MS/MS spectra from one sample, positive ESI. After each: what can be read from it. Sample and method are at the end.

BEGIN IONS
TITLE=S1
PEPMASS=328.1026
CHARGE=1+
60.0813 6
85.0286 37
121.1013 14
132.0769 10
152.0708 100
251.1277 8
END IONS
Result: C14H18NO8+; most likely C14H17NO8 as [M+H]+. No structure assigned. Class: Organooxygen compounds. Elutes at 1.9 min.
Candidates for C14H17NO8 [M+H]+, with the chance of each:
  Acetaminophen glucuronide, CC(=O)Nc1ccc(OC2OC(C(=O)O)C(O)C(O)C2O)cc1 0.16
  O=C(O)C1OC(Oc2cc3c(cc2O)NCC3)C(O)C(O)C1O (in silico) 0.05
  not listed 0.79
Annotated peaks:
  m/z 60.0813 C3H10N+
  m/z 85.0286 C4H5O2+
  m/z 121.1013 C9H13+
  m/z 152.0708 C8H10NO2+

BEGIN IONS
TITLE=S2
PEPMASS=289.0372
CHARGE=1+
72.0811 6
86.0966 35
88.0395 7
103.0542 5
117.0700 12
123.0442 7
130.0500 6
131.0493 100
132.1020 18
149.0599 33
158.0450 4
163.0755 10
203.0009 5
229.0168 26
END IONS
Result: Mass differences fit C2H4O2 to 229.0168. Low-mass fragments fit 117.0700 C9H9+, 103.0542 C8H7+, 88.0395 C3H6NO2+, 86.0966 C5H12N+, 72.0811 C4H10N+. Elutes at 1.9 min.

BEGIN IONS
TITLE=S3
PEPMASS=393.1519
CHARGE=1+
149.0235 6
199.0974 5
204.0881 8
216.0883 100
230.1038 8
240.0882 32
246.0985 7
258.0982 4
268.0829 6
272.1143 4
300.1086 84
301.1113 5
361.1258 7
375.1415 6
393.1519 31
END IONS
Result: [M+H]+ of C16H20N6O6; best candidate, uncertain: COC(=O)NC(C(=O)OC)C(O)Cc1c(C)nc2n(C)c3nc[nH]c3c(=O)n12. Class: Carboxylic acids and derivatives. Elutes at 2.0 min.
Candidates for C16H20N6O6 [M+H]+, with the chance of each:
  COC(=O)NC(C(=O)OC)C(O)Cc1c(C)nc2n(C)c3nc[nH]c3c(=O)n12 0.66
  COC(=O)NC(CC(O)c1c(C)nc2n(C)c3nc[nH]c3c(=O)n12)C(=O)OC (in silico) 0.03
  not listed 0.31
Annotated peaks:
  m/z 149.0235 C8H5O3+
  m/z 204.0881 C9H10N5O+
  m/z 216.0883 C10H10N5O+
  m/z 300.1086 C14H14N5O3+ loss of C2H7NO3
  m/z 361.1258 C15H17N6O5+ loss of CH4O
  m/z 375.1415 C16H19N6O5+ loss of H2O
  m/z 393.1519 C16H21N6O6+ (precursor)

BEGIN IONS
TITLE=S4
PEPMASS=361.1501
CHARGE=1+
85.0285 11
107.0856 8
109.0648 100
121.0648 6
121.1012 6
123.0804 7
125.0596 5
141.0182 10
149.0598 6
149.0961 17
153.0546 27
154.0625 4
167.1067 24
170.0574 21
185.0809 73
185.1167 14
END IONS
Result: C16H25O9+; most likely C16H24O9 as [M+H]+. No structure assigned. This scan alone may not settle the call. Elutes at 1.8 min.
Annotated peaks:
  m/z 85.0285 C4H5O2+
  m/z 107.0856 C8H11+
  m/z 109.0648 C7H9O+
  m/z 121.0648 C8H9O+
  m/z 121.1012 C9H13+
  m/z 123.0804 C8H11O+
  m/z 125.0596 C7H9O2+
  m/z 141.0182 C6H5O4+
  m/z 149.0598 C9H9O2+
  m/z 149.0961 C10H13O+
  m/z 153.0546 C8H9O3+
  m/z 167.1067 C10H15O2+
  m/z 170.0574 C8H10O4+•
  m/z 185.0809 C9H13O4+
  m/z 185.1167 C10H17O3+

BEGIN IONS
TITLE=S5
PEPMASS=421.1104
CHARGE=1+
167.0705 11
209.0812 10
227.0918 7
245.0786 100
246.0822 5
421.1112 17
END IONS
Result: C18H22NaO10+; most likely C18H22O10 as [M+Na]+. No structure assigned. Elutes at 2.0 min.
Annotated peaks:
  m/z 167.0705 C9H11O3+
  m/z 209.0812 C11H13O4+
  m/z 227.0918 C11H15O5+
  m/z 245.0786 C12H14NaO4+
  m/z 421.1112 C18H22NaO10+ (precursor)

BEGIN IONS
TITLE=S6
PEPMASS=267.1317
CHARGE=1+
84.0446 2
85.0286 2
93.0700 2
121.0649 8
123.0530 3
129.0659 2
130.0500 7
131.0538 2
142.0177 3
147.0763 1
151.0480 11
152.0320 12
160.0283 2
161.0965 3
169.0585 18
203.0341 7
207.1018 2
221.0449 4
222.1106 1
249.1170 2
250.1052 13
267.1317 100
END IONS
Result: Tentatively hexanoylglutamine, CCCCCC(=O)NC(CCC(N)=O)C(=O)O or a related isomer (C11H20N2O4, [M+Na]+). Class: Carboxylic acids and derivatives. Elutes at 2.0 min.
Candidates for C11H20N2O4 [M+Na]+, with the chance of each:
  hexanoylglutamine, CCCCCC(=O)NC(CCC(N)=O)C(=O)O 0.15
  not listed 0.85
Annotated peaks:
  m/z 84.0446 C4H6NO+
  m/z 85.0286 C4H5O2+
  m/z 93.0700 C7H9+
  m/z 121.0649 C8H9O+
  m/z 123.0530 C4H8N2NaO+
  m/z 129.0659 C5H9N2O2+
  m/z 130.0500 C5H8NO3+
  m/z 147.0763 C5H11N2O3+
  m/z 151.0480 C5H8N2NaO2+
  m/z 152.0320 C5H7NNaO3+
  m/z 169.0585 C5H10N2NaO3+ loss of C6H10O
  m/z 222.1106 C10H17NNaO3+ loss of CH3NO
  m/z 250.1052 C11H17NNaO4+ loss of NH3
  m/z 267.1317 C11H20N2NaO4+ (precursor)

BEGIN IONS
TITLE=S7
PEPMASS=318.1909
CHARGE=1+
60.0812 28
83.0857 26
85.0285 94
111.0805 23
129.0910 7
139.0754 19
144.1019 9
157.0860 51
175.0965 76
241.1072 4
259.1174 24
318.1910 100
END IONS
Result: Tentatively the lipid CAR 8:1;O2 (C15H27NO6, [M+H]+). Elutes at 1.9 min.
Annotated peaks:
  m/z 60.0812 C3H10N+
  m/z 83.0857 C6H11+
  m/z 85.0285 C4H5O2+
  m/z 111.0805 C7H11O+
  m/z 129.0910 C7H13O2+
  m/z 139.0754 C8H11O2+
  m/z 144.1019 C7H14NO2+
  m/z 157.0860 C8H13O3+
  m/z 175.0965 C8H15O4+
  m/z 241.1072 C12H17O5+ loss of C3H11NO
  m/z 259.1174 C12H19O6+ loss of C3H9N
  m/z 318.1910 C15H28NO6+ (precursor)

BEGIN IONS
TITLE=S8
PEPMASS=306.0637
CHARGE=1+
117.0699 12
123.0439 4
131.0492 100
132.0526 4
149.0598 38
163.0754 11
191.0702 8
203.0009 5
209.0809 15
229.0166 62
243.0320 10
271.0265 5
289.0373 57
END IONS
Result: Best ion formula, uncertain: C11H16NO7S+. Elutes at 1.8 min.
Candidates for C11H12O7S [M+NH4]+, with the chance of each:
  O=C1CCC(Cc2ccc(O)c(OS(=O)(=O)O)c2)O1 0.14
  O=C1CCC(Cc2ccc(OS(=O)(=O)O)c(O)c2)O1 0.04
  not listed 0.82
Annotated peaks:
  m/z 117.0699 C9H9+
  m/z 123.0439 C7H7O2+
  m/z 131.0492 C9H7O+
  m/z 149.0598 C9H9O2+
  m/z 163.0754 C10H11O2+
  m/z 203.0009 C7H7O5S+
  m/z 209.0809 C11H13O4+ loss of H3NO3S
  m/z 229.0166 C9H9O5S+ loss of C2H7NO2
  m/z 243.0320 C10H11O5S+ loss of CH5NO2
  m/z 271.0265 C11H11O6S+ loss of H2O + NH3
  m/z 289.0373 C11H13O7S+ loss of NH3

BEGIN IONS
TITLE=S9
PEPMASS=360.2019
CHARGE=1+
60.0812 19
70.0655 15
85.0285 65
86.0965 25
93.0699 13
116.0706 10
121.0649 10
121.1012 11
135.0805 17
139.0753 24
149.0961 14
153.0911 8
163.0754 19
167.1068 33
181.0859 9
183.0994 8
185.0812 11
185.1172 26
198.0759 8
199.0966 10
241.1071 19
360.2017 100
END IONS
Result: Tentatively the lipid CAR 10:2;O3 (C17H29NO7, [M+H]+). Elutes at 1.9 min.
Annotated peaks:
  m/z 60.0812 C3H10N+
  m/z 70.0655 C4H8N+
  m/z 85.0285 C4H5O2+
  m/z 86.0965 C5H12N+
  m/z 93.0699 C7H9+
  m/z 116.0706 C5H10NO2+
  m/z 121.0649 C8H9O+
  m/z 121.1012 C9H13+
  m/z 135.0805 C9H11O+
  m/z 139.0753 C8H11O2+
  m/z 149.0961 C10H13O+
  m/z 153.0911 C9H13O2+
  m/z 163.0754 C10H11O2+
  m/z 167.1068 C10H15O2+
  m/z 181.0859 C10H13O3+
  m/z 185.0812 C9H13O4+
  m/z 185.1172 C10H17O3+
  m/z 198.0759 C9H12NO4+
  m/z 199.0966 C10H15O4+
  m/z 241.1071 C12H17O5+
  m/z 360.2017 C17H30NO7+ (precursor)

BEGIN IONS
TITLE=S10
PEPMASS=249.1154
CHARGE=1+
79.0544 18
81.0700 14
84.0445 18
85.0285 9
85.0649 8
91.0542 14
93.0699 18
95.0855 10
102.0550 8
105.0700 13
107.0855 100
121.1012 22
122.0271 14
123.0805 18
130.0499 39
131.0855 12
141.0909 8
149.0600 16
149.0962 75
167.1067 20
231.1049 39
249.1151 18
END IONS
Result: Mass differences fit H2O to 231.1049. Low-mass fragments fit 131.0855 C10H11+, 121.1012 C9H13+, 107.0855 C8H11+, 105.0700 C8H9+, 95.0855 C7H11+, 93.0699 C7H9+, 91.0542 C7H7+, 85.0285 C4H5O2+, 81.0700 C6H9+, 79.0544 C6H7+. Elutes at 1.8 min.

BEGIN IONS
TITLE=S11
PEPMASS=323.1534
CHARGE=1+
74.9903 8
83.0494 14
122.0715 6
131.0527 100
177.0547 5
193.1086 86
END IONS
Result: Candidate ion formulas, none certain: C15H23N4O2S+, score 0.09. Elutes at 2.0 min.

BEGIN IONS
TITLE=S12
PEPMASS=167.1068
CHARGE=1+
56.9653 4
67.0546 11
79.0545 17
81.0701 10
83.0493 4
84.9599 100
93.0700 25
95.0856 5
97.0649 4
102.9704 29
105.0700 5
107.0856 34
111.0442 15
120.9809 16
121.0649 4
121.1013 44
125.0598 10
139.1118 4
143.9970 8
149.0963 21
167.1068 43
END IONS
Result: C10H15O2+; most likely C10H14O2 as [M+H]+. No structure assigned. Elutes at 1.9 min.
Annotated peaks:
  m/z 67.0546 C5H7+
  m/z 79.0545 C6H7+ loss of C4H8O2
  m/z 81.0701 C6H9+ loss of C4H6O2
  m/z 83.0493 C5H7O+ loss of C5H8O
  m/z 93.0700 C7H9+ loss of C3H6O2
  m/z 95.0856 C7H11+ loss of C3H4O2
  m/z 97.0649 C6H9O+ loss of C4H6O
  m/z 105.0700 C8H9+ loss of C2H6O2
  m/z 107.0856 C8H11+ loss of C2H4O2
  m/z 111.0442 C6H7O2+ loss of C4H8
  m/z 121.0649 C8H9O+ loss of C2H6O
  m/z 121.1013 C9H13+ loss of CH2O2
  m/z 125.0598 C7H9O2+ loss of C3H6
  m/z 139.1118 C9H15O+ loss of CO
  m/z 149.0963 C10H13O+ loss of H2O
  m/z 167.1068 C10H15O2+ (precursor)

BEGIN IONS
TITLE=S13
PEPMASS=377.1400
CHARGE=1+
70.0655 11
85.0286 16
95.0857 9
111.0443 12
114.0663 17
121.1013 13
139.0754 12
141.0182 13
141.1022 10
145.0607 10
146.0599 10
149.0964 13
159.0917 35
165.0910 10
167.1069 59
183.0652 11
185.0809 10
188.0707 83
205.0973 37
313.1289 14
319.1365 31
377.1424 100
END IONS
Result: Low-mass fragments fit 159.0917 C10H11N2+, 145.0607 C5H9N2O3+, 121.1013 C9H13+, 95.0857 C7H11+, 85.0286 C4H5O2+, 70.0655 C4H8N+. Elutes at 1.9 min.

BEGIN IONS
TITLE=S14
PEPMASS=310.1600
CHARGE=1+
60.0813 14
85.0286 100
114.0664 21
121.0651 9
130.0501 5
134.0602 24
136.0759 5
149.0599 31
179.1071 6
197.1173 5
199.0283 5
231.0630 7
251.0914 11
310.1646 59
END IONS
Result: Candidate ion formulas, none certain: C11H24N3O7+, score 0.75. Top candidate: [M+H]+ of C11H23N3O7. Assuming C11H24N3O7+: fragments: 149.0599 C9H9O2+, 136.0759 C8H10NO+, 134.0602 C8H8NO+, 130.0501 C5H8NO3+, 121.0651 C8H9O+, 114.0664 C4H8N3O+, 85.0286 C4H5O2+, 60.0813 C3H10N+. Elutes at 1.9 min.

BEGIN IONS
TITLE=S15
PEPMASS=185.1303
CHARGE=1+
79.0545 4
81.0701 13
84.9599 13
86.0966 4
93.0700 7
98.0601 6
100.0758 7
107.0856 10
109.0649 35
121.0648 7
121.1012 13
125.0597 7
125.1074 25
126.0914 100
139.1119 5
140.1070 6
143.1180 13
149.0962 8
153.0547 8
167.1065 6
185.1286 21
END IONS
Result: C9H17N2O2+; most likely C9H16N2O2 as [M+H]+. No structure assigned. Elutes at 1.8 min.
Annotated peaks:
  m/z 79.0545 C6H7+
  m/z 81.0701 C6H9+
  m/z 86.0966 C5H12N+ loss of C4H5NO2
  m/z 93.0700 C7H9+ loss of C2H8N2O2
  m/z 98.0601 C5H8NO+ loss of C4H9NO
  m/z 100.0758 C5H10NO+ loss of C4H7NO
  m/z 107.0856 C8H11+ loss of CH6N2O2
  m/z 109.0649 C7H9O+ loss of C2H8N2O
  m/z 121.0648 C8H9O+ loss of CH8N2O
  m/z 125.0597 C7H9O2+ loss of C2H8N2
  m/z 125.1074 C7H13N2+ loss of C2H4O2
  m/z 126.0914 C7H12NO+ loss of C2H5NO
  m/z 140.1070 C8H14NO+ loss of CH3NO
  m/z 143.1180 C7H15N2O+ loss of C2H2O
  m/z 185.1286 C9H17N2O2+ (precursor)

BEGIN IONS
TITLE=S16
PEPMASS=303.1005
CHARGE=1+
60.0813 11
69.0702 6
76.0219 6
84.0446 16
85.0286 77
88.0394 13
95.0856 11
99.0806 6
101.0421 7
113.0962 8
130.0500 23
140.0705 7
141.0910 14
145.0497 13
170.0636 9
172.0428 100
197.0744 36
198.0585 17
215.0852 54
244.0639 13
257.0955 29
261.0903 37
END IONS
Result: C12H19N2O5S+; most likely C12H18N2O5S as [M+H]+. No structure assigned. Class: Carboxylic acids and derivatives. Elutes at 1.9 min.
Annotated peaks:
  m/z 60.0813 C3H10N+
  m/z 69.0702 C5H9+
  m/z 76.0219 C2H6NS+
  m/z 84.0446 C4H6NO+
  m/z 85.0286 C4H5O2+
  m/z 88.0394 C3H6NO2+
  m/z 95.0856 C7H11+
  m/z 99.0806 C6H11O+
  m/z 101.0421 C5H9S+
  m/z 113.0962 C7H13O+
  m/z 130.0500 C5H8NO3+
  m/z 140.0705 C7H10NO2+
  m/z 141.0910 C8H13O2+
  m/z 145.0497 C6H9O4+
  m/z 170.0636 C8H12NOS+
  m/z 172.0428 C7H10NO2S+
  m/z 197.0744 C9H13N2OS+
  m/z 198.0585 C9H12NO2S+
  m/z 215.0852 C9H15N2O2S+ loss of C3H4O3
  m/z 244.0639 C10H14NO4S+ loss of C2H5NO
  m/z 257.0955 C11H17N2O3S+ loss of CH2O2
  m/z 261.0903 C10H17N2O4S+ loss of C2H2O

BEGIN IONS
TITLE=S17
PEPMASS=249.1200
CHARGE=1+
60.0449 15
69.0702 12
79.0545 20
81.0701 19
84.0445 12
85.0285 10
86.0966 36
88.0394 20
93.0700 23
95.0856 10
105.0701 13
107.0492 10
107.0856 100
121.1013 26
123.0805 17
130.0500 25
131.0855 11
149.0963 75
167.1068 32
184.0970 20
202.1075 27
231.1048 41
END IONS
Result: Low-mass fragments fit 130.0500 C5H8NO3+, 121.1013 C9H13+, 107.0856 C8H11+, 105.0701 C8H9+, 95.0856 C7H11+, 93.0700 C7H9+, 88.0394 C3H6NO2+, 86.0966 C5H12N+, 85.0285 C4H5O2+, 84.0445 C4H6NO+, 81.0701 C6H9+, 79.0545 C6H7+, 69.0702 C5H9+, 60.0449 C2H6NO+. Elutes at 2.0 min.

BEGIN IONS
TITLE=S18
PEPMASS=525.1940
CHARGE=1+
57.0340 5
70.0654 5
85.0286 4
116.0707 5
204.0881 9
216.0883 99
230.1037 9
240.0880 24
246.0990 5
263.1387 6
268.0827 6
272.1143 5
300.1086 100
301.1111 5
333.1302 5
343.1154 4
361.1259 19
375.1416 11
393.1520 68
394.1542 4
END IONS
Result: [M+H]+ of C21H28N6O10; best candidate, uncertain: COC(=O)NC(C(=O)OC)C(O)Cc1c(C)nc2n(C)c3c(ncn3C3OC(CO)C(O)C3O)c(=O)n12. Elutes at 2.0 min.
Candidates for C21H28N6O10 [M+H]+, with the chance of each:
  COC(=O)NC(C(=O)OC)C(O)Cc1c(C)nc2n(C)c3c(ncn3C3OC(CO)C(O)C3O)c(=O)n12 0.59
  not listed 0.41
Annotated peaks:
  m/z 57.0340 C3H5O+
  m/z 70.0654 C4H8N+
  m/z 85.0286 C4H5O2+
  m/z 116.0707 C5H10NO2+
  m/z 204.0881 C9H10N5O+
  m/z 216.0883 C10H10N5O+
  m/z 246.0990 C11H12N5O2+
  m/z 263.1387 C14H19N2O3+
  m/z 393.1520 C16H21N6O6+

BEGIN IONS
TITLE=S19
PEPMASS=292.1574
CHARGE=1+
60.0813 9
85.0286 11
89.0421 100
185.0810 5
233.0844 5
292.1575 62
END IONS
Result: Best ion formula, uncertain: C13H26NO4S+. This scan alone may not settle the call. Elutes at 2.0 min.
Annotated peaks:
  m/z 60.0813 C3H10N+
  m/z 85.0286 C4H5O2+
  m/z 89.0421 C4H9S+
  m/z 185.0810 C9H13O4+
  m/z 233.0844 C10H17O4S+ loss of C3H9N
  m/z 292.1575 C13H26NO4S+ (precursor)

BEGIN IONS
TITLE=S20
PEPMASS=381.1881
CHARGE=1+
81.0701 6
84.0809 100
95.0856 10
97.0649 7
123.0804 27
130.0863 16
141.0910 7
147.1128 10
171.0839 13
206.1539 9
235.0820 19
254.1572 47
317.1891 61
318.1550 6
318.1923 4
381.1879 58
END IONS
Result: Candidate ion formulas, none certain: C16H33N2O4S2+, score 0.21. Low-mass fragments fit 147.1128 C6H15N2O2+, 95.0856 C7H11+, 84.0809 C5H10N+, 81.0701 C6H9+. Elutes at 1.8 min.

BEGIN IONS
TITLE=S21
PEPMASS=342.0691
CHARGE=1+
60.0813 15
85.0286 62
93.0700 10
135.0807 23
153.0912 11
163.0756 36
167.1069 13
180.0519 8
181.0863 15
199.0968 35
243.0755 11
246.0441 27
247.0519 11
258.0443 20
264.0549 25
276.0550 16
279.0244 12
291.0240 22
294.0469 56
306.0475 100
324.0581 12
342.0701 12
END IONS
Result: Probably not a sample metabolite as such: calcium adduct ion, CaC13H20NO5S+. Elutes at 1.9 min.

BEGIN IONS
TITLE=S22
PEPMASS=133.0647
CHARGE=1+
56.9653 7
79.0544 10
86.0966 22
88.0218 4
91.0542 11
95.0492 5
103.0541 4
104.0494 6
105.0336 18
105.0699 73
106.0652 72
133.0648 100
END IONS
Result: Mass differences fit CO to 105.0699, C2H4 to 105.0336, C2H2O to 91.0542. Low-mass fragments fit 105.0699 C8H9+, 104.0494 C7H6N+, 103.0541 C8H7+, 91.0542 C7H7+, 86.0966 C5H12N+, 79.0544 C6H7+. Elutes at 1.9 min.

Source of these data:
Organism or sample type: Homo sapiens
Mass spectrometer: Q Exactive
Study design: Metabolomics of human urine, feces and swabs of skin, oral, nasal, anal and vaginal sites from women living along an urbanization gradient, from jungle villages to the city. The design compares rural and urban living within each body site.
Sample: clinical group: healthy; method: C18 positive ESI, Q Exactive; extract: methanol; material: urine
Study: Amerindians UrbanizationGradient
